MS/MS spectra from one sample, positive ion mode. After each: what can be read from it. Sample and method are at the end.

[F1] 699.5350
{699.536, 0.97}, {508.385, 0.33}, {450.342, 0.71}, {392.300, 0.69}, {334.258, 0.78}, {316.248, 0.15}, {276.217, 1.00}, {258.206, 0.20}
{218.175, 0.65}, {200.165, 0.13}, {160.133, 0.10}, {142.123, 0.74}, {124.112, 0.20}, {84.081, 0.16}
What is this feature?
Small ions: 124.112 C8H14N+, 84.081 C5H10N+. It comes off at 3.9 min.

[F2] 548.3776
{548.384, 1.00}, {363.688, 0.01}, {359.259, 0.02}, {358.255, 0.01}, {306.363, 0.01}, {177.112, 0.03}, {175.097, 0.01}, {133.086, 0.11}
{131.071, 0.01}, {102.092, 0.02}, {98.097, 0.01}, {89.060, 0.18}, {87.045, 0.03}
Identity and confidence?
Small ions: 131.071 C6H11O3+, 102.092 C5H12NO+, 89.060 C4H9O2+, 87.045 C4H7O2+. It comes off at 3.9 min.

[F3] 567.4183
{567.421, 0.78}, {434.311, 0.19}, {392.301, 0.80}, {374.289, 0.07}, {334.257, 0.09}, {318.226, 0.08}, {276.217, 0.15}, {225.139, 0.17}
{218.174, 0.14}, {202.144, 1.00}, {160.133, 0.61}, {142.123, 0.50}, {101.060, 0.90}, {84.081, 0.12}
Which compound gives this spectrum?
Small ions: 84.081 C5H10N+. It comes off at 3.9 min.

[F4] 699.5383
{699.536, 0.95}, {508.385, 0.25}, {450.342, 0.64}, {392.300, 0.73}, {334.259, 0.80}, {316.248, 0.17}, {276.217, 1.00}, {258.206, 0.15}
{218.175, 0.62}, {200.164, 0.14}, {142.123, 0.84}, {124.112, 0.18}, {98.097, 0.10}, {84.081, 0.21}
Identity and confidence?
Small ions: 124.112 C8H14N+, 98.097 C6H12N+, 84.081 C5H10N+. It comes off at 3.9 min.

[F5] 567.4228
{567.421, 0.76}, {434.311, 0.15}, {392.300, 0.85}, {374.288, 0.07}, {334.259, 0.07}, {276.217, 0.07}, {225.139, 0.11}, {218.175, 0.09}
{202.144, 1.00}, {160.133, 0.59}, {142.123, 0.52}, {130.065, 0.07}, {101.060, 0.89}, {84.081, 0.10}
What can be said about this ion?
Small ions: 130.065 C9H8N+, 84.081 C5H10N+. It comes off at 3.9 min.

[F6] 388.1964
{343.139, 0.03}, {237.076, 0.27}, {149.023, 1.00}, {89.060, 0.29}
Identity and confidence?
Ion C18H30NO8+, likely [M+NH4]+ of C18H26O8; structure open. Confidence 0.78. It comes off at 4.0 min.
Fragment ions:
89.060 = C4H9O2+
149.023 = C8H5O3+

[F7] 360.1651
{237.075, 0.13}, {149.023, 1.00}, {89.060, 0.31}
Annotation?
Tentatively bis[2-(2-hydroxyethoxy)ethyl] benzene-1,2-dicarboxylate, O=C(OCCOCCO)c1ccccc1C(=O)OCCOCCO or a related isomer (C16H22O8, [M+NH4]+). Likely class: Benzene and substituted derivatives. Confidence 0.52. It comes off at 4.0 min.
Fragment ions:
89.060 = C4H9O2+
149.023 = C8H5O3+
Possible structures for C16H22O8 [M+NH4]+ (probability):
bis[2-(2-hydroxyethoxy)ethyl] benzene-1,2-dicarboxylate, O=C(OCCOCCO)c1ccccc1C(=O)OCCOCCO 0.30
other 0.70

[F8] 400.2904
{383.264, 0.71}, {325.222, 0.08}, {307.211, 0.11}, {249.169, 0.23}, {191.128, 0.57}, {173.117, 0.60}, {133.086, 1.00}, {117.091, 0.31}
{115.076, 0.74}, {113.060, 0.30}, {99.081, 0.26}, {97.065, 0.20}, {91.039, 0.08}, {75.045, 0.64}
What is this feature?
Ion C18H42NO8+, likely [M+NH4]+ of C18H38O8; structure open. Confidence 0.90. It comes off at 4.0 min.
Fragment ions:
75.045 = C3H7O2+
91.039 = C3H7O3+
97.065 = C6H9O+
99.081 = C6H11O+
113.060 = C6H9O2+
115.076 = C6H11O2+
117.091 = C6H13O2+
133.086 = C6H13O3+
173.117 = C9H17O3+
191.128 = C9H19O4+
307.211 = C15H31O6+ loss of C3H11NO2
325.222 = C15H33O7+ loss of C3H9NO
383.264 = C18H39O8+ loss of NH3

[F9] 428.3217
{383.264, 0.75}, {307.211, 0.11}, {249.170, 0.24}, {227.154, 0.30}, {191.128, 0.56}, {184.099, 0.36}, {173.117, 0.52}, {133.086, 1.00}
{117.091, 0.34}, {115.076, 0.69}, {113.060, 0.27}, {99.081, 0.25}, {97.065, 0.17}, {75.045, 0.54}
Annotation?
Neutral losses: C2H7N to 383.264. Small ions: 99.081 C6H11O+, 97.065 C6H9O+, 75.045 C3H7O2+. It comes off at 4.0 min.

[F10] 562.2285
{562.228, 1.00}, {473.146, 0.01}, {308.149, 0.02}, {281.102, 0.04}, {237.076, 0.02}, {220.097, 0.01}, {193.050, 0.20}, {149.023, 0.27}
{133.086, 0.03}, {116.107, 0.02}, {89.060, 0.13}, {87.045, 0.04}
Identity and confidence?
Formula candidates: C28H36NO11+ 0.34. Small ions: 89.060 C4H9O2+, 87.045 C4H7O2+. It comes off at 4.0 min.

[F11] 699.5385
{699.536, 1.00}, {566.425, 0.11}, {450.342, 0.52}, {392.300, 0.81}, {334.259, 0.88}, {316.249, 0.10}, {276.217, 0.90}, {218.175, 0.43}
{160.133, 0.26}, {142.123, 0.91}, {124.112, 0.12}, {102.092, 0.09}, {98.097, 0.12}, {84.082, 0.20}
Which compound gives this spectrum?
Small ions: 124.112 C8H14N+, 102.092 C5H12NO+, 98.097 C6H12N+, 84.082 C5H10N+. It comes off at 4.0 min.

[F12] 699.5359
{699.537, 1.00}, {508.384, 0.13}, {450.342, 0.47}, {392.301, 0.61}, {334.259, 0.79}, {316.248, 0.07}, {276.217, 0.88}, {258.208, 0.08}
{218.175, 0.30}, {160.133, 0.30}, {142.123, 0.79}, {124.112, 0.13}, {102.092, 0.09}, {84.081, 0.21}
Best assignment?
Small ions: 124.112 C8H14N+, 102.092 C5H12NO+, 84.081 C5H10N+. It comes off at 4.0 min.

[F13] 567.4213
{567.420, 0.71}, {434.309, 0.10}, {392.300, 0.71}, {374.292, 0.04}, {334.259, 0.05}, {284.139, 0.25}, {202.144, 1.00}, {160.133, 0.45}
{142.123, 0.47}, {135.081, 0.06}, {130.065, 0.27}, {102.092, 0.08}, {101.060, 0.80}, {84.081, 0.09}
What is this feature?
Small ions: 130.065 C9H8N+, 84.081 C5H10N+. It comes off at 4.0 min.

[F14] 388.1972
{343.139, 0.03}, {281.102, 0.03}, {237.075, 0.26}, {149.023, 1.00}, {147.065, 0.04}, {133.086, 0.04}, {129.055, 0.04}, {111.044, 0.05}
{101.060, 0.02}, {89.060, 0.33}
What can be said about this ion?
Ion C18H30NO8+, likely [M+NH4]+ of C18H26O8; structure open. Confidence 0.77. It comes off at 4.1 min.
Fragment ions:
89.060 = C4H9O2+
111.044 = C6H7O2+
129.055 = C6H9O3+
133.086 = C6H13O3+
149.023 = C8H5O3+

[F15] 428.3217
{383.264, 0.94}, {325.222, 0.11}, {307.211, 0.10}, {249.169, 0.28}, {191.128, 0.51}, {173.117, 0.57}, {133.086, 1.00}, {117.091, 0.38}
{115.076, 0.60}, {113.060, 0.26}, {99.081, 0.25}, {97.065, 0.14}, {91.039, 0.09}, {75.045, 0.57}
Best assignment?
Neutral losses: C2H7N to 383.264. Small ions: 91.039 C3H7O3+, 75.045 C3H7O2+. It comes off at 4.1 min.

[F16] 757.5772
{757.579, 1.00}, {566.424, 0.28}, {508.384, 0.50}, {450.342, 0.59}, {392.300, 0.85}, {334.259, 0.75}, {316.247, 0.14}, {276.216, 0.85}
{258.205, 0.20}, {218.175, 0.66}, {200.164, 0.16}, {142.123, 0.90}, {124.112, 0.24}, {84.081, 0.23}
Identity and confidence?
Small ions: 124.112 C8H14N+, 84.081 C5H10N+. It comes off at 4.1 min.

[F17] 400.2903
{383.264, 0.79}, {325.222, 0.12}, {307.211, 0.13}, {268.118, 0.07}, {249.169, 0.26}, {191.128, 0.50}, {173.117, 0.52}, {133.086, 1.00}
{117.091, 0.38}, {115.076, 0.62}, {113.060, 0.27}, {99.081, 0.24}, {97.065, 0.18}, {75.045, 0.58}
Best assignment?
Ion C18H42NO8+, likely [M+NH4]+ of C18H38O8; structure open. Confidence 0.90. It comes off at 4.1 min.
Fragment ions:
75.045 = C3H7O2+
97.065 = C6H9O+
99.081 = C6H11O+
113.060 = C6H9O2+
115.076 = C6H11O2+
117.091 = C6H13O2+
133.086 = C6H13O3+
173.117 = C9H17O3+
191.128 = C9H19O4+
307.211 = C15H31O6+ loss of C3H11NO2
325.222 = C15H33O7+ loss of C3H9NO
383.264 = C18H39O8+ loss of NH3

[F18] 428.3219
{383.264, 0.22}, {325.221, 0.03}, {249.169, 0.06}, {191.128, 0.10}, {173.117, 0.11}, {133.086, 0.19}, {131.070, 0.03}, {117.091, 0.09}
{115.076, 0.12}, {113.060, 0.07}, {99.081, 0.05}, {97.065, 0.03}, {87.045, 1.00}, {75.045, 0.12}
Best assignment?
Formula candidates: C24H46NO3S+ 0.08. Neutral losses: C2H7N to 383.264. Small ions: 87.045 C4H7O2+, 75.045 C3H7O2+. It comes off at 4.2 min.

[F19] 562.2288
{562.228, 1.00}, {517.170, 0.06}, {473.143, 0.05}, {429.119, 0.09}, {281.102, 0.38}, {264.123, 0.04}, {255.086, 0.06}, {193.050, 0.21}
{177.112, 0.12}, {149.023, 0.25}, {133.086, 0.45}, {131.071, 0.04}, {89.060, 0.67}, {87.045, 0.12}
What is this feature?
Formula candidates: C28H36NO11+ 0.23. Small ions: 89.060 C4H9O2+, 87.045 C4H7O2+. It comes off at 4.2 min.

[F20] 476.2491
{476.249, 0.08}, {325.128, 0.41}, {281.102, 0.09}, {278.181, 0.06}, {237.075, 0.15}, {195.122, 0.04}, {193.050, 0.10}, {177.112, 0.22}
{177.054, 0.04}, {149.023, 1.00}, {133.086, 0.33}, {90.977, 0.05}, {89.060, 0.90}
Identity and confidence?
Ion C22H38NO10+, likely [M+NH4]+ of C22H34O10; structure open. Confidence 0.85. It comes off at 4.2 min.
Fragment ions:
89.060 = C4H9O2+
133.086 = C6H13O3+
149.023 = C8H5O3+
177.054 = C10H9O3+
177.112 = C8H17O4+
193.050 = C10H9O4+
195.122 = C8H19O5+
237.075 = C12H13O5+
476.249 = C22H38NO10+ (precursor)
Possible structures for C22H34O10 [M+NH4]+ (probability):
CCOCCOCCOCCOC(=O)c1ccccc1C(=O)OCCOCCOCCO (in silico) 0.07
CCOCCOCCOC(=O)c1ccccc1C(=O)OCCOCCOCCOCCO (in silico) 0.05
other 0.88

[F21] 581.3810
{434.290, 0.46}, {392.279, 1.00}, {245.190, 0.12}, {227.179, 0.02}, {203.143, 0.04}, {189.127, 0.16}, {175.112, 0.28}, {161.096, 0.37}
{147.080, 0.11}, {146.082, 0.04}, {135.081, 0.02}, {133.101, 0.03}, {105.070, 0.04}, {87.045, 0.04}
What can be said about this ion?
Formula candidates: C31H53N2O8+ 0.16. It comes off at 4.3 min.

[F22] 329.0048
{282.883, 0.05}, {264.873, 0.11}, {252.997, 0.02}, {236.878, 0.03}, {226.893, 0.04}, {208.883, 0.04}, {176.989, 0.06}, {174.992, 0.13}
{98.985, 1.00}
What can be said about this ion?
Reads as inorganic or metal-containing ion. Confidence 0.80. It comes off at 4.3 min.

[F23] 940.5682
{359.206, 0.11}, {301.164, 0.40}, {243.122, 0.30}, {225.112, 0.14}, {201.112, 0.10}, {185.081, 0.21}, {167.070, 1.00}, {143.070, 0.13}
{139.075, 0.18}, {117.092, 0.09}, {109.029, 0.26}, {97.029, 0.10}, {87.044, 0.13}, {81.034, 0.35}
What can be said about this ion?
Small ions: 117.092 C6H13O2+, 87.044 C4H7O2+, 81.034 C5H5O+. It comes off at 4.3 min.

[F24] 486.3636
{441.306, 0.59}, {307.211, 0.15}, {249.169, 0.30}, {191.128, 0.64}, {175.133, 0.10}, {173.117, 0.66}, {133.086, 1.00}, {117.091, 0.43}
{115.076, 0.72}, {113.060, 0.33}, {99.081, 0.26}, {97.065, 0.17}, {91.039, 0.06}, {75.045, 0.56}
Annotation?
Tentative composition C23H52NO9+. Confidence 0.65. It comes off at 4.3 min.
Fragment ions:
75.045 = C3H7O2+
91.039 = C3H7O3+
97.065 = C6H9O+
99.081 = C6H11O+
113.060 = C6H9O2+
115.076 = C6H11O2+
117.091 = C6H13O2+
133.086 = C6H13O3+
173.117 = C9H17O3+
175.133 = C9H19O3+
191.128 = C9H19O4+
249.169 = C12H25O5+
441.306 = C21H45O9+ loss of C2H7N

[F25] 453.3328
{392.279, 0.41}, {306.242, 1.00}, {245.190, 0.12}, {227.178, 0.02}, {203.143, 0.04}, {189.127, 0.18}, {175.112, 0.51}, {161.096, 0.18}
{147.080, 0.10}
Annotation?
Formula candidates: C25H45N2O5+ 0.60. Assuming C25H45N2O5+: peaks explained: 392.279 C23H38NO4+, 306.242 C19H32NO2+, 245.190 C17H25O+, 203.143 C14H19O+, 189.127 C13H17O+, 175.112 C12H15O+, 161.096 C11H13O+, 147.080 C10H11O+. It comes off at 4.3 min.

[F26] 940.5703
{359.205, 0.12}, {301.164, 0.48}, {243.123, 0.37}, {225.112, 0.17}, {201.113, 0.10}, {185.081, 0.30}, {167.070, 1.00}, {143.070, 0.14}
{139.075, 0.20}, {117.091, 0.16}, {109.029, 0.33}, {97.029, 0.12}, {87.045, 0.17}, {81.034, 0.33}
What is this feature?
Small ions: 97.029 C5H5O2+, 87.045 C4H7O2+, 81.034 C5H5O+. It comes off at 4.4 min.

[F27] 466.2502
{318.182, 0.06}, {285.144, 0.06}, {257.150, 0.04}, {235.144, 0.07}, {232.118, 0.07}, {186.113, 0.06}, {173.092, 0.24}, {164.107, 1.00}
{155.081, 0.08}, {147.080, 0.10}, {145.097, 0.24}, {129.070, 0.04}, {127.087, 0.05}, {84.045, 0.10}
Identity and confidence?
Formula candidates: C18H36N5O9+ 0.23. Small ions: 173.092 C7H13N2O3+, 145.097 C6H13N2O2+, 84.045 C4H6NO+. It comes off at 4.4 min.

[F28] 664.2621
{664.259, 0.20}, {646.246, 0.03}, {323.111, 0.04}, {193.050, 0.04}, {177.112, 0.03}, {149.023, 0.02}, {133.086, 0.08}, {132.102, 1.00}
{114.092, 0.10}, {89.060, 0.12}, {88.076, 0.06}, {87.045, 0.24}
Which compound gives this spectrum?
Formula candidates: C32H42NO14+ 0.26. Small ions: 89.060 C4H9O2+, 88.076 C4H10NO+, 87.045 C4H7O2+. It comes off at 4.4 min.

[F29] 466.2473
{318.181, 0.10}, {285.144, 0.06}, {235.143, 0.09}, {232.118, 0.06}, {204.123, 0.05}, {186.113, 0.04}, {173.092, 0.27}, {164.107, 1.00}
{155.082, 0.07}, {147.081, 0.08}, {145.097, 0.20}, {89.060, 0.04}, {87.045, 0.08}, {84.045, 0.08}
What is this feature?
Small ions: 173.092 C7H13N2O3+, 145.097 C6H13N2O2+, 87.045 C4H7O2+, 84.045 C4H6NO+. It comes off at 4.4 min.

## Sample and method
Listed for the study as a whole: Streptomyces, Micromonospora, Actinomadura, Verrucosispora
MS platform: Q Exactive
Medium: medium A1
Extract: ethyl acetate
Time: 7 days
Strain: PTE-010
Material: bacterial culture crude extract
Method: Q Exactive, C18, positive mode
Dataset: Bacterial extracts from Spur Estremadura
